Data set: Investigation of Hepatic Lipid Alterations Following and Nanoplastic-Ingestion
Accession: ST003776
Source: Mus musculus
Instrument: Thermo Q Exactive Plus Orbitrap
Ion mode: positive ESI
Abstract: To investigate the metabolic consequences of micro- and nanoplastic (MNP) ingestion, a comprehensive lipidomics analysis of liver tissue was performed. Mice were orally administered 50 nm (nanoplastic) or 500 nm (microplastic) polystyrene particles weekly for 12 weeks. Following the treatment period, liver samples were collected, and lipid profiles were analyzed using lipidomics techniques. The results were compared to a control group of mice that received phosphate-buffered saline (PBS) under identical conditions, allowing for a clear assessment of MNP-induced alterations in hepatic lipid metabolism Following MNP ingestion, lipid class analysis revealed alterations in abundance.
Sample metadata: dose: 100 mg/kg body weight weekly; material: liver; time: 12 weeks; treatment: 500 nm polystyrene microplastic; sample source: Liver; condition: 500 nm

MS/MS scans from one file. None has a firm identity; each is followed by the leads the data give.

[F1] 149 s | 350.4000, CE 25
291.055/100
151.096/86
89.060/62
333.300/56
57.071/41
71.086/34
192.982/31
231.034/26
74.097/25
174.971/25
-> Small ions: 89.060 C4H9O2+, 74.097 C4H12N+, 71.086 C5H11+, 57.071 C4H9+.

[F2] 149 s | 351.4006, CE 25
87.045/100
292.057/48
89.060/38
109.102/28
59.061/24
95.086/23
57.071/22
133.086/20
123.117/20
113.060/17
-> Small ions: 109.102 C8H13+, 95.086 C7H11+, 89.060 C4H9O2+, 87.045 C4H7O2+, 59.061 C2H7N2+, 57.071 C4H9+.

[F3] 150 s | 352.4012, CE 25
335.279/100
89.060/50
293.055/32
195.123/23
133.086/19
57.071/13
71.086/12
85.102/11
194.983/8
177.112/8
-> Small ions: 89.060 C4H9O2+, 85.102 C6H13+, 71.086 C5H11+, 57.071 C4H9+.

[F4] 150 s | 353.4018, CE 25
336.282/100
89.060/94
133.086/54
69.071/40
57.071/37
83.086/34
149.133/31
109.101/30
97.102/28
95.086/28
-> Small ions: 109.101 C8H13+, 97.102 C7H13+, 95.086 C7H11+, 89.060 C4H9O2+, 83.086 C6H11+, 69.071 C5H9+.

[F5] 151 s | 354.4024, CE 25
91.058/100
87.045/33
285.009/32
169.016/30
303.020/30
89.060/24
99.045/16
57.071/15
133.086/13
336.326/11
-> Small ions: 99.045 C5H7O2+, 89.060 C4H9O2+, 87.045 C4H7O2+.

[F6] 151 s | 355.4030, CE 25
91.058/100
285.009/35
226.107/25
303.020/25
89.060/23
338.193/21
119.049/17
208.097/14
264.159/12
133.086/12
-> Small ions: 89.060 C4H9O2+.

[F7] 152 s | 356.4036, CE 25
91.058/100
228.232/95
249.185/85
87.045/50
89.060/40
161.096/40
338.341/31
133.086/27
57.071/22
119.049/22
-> Small ions: 89.060 C4H9O2+, 87.045 C4H7O2+.

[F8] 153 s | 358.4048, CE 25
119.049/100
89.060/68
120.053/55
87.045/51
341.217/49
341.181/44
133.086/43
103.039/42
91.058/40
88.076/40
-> Small ions: 103.039 C4H7O3+, 89.060 C4H9O2+, 88.076 C4H10NO+, 87.045 C4H7O2+.

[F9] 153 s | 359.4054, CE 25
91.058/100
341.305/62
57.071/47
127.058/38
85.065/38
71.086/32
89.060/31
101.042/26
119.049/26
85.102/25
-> Small ions: 89.060 C4H9O2+, 85.102 C6H13+, 85.065 C5H9O+, 71.086 C5H11+.

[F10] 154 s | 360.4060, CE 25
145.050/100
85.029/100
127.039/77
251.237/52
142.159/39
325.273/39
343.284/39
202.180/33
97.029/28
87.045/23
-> Small ions: 97.029 C5H5O2+, 87.045 C4H7O2+, 85.029 C4H5O2+.

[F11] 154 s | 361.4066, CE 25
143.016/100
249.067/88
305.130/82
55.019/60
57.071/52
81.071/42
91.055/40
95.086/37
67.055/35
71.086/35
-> Small ions: 95.086 C7H11+, 91.055 C7H7+, 81.071 C6H9+, 71.086 C5H11+, 67.055 C5H7+.

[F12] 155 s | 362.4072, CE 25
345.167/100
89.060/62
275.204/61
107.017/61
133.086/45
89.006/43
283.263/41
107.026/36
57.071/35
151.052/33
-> Small ions: 89.060 C4H9O2+.

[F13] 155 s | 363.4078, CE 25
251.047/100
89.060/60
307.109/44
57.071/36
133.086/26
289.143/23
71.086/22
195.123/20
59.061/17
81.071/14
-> Small ions: 89.060 C4H9O2+, 81.071 C6H9+, 71.086 C5H11+, 59.061 C2H7N2+, 57.071 C4H9+.

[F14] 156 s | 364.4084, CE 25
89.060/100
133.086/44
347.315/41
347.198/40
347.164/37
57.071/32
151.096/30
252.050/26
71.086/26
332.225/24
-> Small ions: 89.060 C4H9O2+, 71.086 C5H11+.

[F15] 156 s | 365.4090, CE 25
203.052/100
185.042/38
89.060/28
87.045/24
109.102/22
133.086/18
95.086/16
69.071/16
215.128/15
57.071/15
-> Small ions: 109.102 C8H13+, 95.086 C7H11+, 89.060 C4H9O2+, 87.045 C4H7O2+, 69.071 C5H9+, 57.071 C4H9+.

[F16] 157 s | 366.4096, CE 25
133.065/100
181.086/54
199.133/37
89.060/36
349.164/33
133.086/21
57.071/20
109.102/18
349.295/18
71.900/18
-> Small ions: 109.102 C8H13+, 89.060 C4H9O2+.

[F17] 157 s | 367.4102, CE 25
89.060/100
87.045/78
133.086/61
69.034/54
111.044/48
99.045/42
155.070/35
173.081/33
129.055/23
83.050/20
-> Small ions: 111.044 C6H7O2+, 99.045 C5H7O2+, 89.060 C4H9O2+, 87.045 C4H7O2+, 83.050 C5H7O+, 69.034 C4H5O+.

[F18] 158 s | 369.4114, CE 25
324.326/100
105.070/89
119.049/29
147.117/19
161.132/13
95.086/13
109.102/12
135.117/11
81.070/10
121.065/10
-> Small ions: 109.102 C8H13+, 105.070 C8H9+, 95.086 C7H11+, 81.070 C6H9+.

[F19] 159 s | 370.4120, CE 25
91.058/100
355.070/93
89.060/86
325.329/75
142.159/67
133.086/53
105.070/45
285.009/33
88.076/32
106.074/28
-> Small ions: 105.070 C8H9+, 89.060 C4H9O2+, 88.076 C4H10NO+.

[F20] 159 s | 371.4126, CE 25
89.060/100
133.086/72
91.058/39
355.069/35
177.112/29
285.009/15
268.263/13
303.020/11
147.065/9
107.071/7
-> Small ions: 107.071 C4H11O3+, 89.060 C4H9O2+.

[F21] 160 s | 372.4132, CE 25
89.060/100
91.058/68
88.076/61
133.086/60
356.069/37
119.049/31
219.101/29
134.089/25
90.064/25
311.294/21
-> Small ions: 89.060 C4H9O2+, 88.076 C4H10NO+.

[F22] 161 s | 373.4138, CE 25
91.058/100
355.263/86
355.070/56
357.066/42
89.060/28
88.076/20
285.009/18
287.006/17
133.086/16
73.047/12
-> Small ions: 89.060 C4H9O2+, 88.076 C4H10NO+.

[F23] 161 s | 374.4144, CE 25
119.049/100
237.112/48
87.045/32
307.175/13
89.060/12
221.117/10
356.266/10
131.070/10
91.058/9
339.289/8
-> Small ions: 89.060 C4H9O2+, 87.045 C4H7O2+.

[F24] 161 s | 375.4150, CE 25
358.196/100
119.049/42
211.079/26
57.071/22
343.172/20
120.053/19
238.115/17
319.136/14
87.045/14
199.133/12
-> Small ions: 87.045 C4H7O2+, 57.071 C4H9+.

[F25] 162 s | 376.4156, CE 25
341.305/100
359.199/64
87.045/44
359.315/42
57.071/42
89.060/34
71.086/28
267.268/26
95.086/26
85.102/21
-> Small ions: 95.086 C7H11+, 89.060 C4H9O2+, 87.045 C4H7O2+, 85.102 C6H13+, 71.086 C5H11+.

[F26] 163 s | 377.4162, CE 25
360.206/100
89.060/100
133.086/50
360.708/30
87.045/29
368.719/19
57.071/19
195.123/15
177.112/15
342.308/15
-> Small ions: 89.060 C4H9O2+, 87.045 C4H7O2+.

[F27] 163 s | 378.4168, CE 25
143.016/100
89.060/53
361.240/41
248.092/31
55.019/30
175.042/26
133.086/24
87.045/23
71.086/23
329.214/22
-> Small ions: 89.060 C4H9O2+, 87.045 C4H7O2+, 71.086 C5H11+.

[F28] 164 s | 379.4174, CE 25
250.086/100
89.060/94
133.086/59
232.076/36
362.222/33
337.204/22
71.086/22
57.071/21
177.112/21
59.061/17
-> Small ions: 89.060 C4H9O2+, 71.086 C5H11+, 59.061 C2H7N2+.

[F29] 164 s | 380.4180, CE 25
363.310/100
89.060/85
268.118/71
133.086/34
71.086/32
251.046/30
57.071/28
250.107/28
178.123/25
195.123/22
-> Small ions: 89.060 C4H9O2+, 71.086 C5H11+, 57.071 C4H9+.

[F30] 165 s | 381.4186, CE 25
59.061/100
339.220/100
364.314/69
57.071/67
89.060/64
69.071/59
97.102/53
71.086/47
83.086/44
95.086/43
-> Small ions: 97.102 C7H13+, 95.086 C7H11+, 89.060 C4H9O2+, 83.086 C6H11+, 71.086 C5H11+, 69.071 C5H9+, 59.061 C2H7N2+.
